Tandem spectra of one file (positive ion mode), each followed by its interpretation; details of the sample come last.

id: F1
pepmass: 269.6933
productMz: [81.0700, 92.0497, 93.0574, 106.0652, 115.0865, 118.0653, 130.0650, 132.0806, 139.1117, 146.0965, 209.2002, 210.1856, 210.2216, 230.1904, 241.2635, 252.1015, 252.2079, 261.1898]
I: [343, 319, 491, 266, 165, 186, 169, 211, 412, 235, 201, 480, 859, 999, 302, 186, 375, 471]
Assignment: Unassigned. Elutes at 5.6 min.

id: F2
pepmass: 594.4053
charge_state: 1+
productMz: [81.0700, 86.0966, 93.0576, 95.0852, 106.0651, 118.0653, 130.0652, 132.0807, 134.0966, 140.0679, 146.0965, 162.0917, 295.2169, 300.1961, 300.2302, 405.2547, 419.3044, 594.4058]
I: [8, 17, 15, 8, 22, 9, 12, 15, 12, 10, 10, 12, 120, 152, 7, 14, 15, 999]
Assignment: Small ions: 146.0965 C10H12N+, 134.0966 C9H12N+, 132.0807 C9H10N+, 130.0652 C9H8N+, 118.0653 C8H8N+, 106.0651 C7H8N+, 95.0852 C7H11+, 86.0966 C5H12N+, 81.0700 C6H9+. Elutes at 5.6 min.

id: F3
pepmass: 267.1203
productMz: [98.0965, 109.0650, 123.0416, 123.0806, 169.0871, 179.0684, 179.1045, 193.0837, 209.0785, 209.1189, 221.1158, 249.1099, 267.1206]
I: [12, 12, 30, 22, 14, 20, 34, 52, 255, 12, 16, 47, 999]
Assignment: Tentative composition C12H20NaO5+. Elutes at 5.7 min.
Assigned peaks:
- 109.0650 C7H9O+ (C5H11NaO4 lost)
- 123.0416 C5H8NaO2+ (C7H12O3 lost)
- 123.0806 C8H11O+ (C4H9NaO4 lost)
- 169.0871 C9H13O3+ (C3H7NaO2 lost)
- 179.0684 C8H12NaO3+ (C4H8O2 lost)
- 179.1045 C9H16NaO2+ (C3H4O3 lost)
- 193.0837 C9H14NaO3+ (C3H6O2 lost)
- 209.0785 C9H14NaO4+ (C3H6O lost)
- 221.1158 C11H18NaO3+ (CH2O2 lost)
- 249.1099 C12H18NaO4+ (H2O lost)
- 267.1206 precursor

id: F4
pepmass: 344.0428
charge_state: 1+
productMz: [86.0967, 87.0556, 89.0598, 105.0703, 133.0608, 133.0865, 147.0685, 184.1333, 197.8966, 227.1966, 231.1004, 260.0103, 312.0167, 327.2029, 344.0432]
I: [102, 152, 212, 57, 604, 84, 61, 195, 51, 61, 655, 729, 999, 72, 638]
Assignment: Neutral losses: CH4O to 312.0167. Small ions: 133.0865 C6H13O3+, 105.0703 C8H9+, 89.0598 C4H9O2+, 87.0556 C3H7N2O+, 86.0967 C5H12N+. Elutes at 5.7 min.

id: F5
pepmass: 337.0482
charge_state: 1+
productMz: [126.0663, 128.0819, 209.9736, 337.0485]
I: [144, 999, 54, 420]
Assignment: Tentative composition C14H16BrN4O+. What was isolated is the M+2 isotope of that ion. Elutes at 5.7 min.

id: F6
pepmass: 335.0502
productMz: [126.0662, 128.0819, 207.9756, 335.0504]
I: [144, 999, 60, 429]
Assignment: C14H16BrN4O+; most likely C14H15BrN4O as [M+H]+. No structure assigned. Likely class: Carboxylic acids and derivatives. Elutes at 5.7 min.
Chance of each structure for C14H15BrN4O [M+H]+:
- CN1C(=N)N(C)C(Cc2c[nH]c3cc(Br)ccc23)C1=O (0.16)
- CN=C1NC(Cc2c[nH]c3cc(Br)ccc23)C(=O)N1C (0.14)
- not listed (0.70)
Assigned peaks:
- 126.0662 C5H8N3O+
- 128.0819 C5H10N3O+
- 207.9756 C9H7BrN+ (C5H9N3O lost)
- 335.0504 precursor

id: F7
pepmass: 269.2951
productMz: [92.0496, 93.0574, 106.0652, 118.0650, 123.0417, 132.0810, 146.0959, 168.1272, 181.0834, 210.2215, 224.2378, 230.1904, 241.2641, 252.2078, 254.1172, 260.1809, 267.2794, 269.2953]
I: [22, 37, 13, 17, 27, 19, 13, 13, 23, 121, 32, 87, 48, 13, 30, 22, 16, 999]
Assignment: Neutral losses: C2H4 to 241.2641, C2H7N to 224.2378, C3H9N to 210.2215. Elutes at 5.6 min.

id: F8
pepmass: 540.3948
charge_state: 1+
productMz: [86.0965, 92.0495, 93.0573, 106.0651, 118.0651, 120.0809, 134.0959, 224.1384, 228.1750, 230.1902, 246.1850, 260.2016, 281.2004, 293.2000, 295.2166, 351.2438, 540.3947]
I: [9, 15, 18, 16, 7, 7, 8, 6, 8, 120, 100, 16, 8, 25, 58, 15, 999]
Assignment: Small ions: 120.0809 C8H10N+, 118.0651 C8H8N+, 106.0651 C7H8N+, 92.0495 C6H6N+, 86.0965 C5H12N+. Elutes at 5.6 min.

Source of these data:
Source given for the study: Coral
MS platform: Q Exactive
Title: Coral Organelles
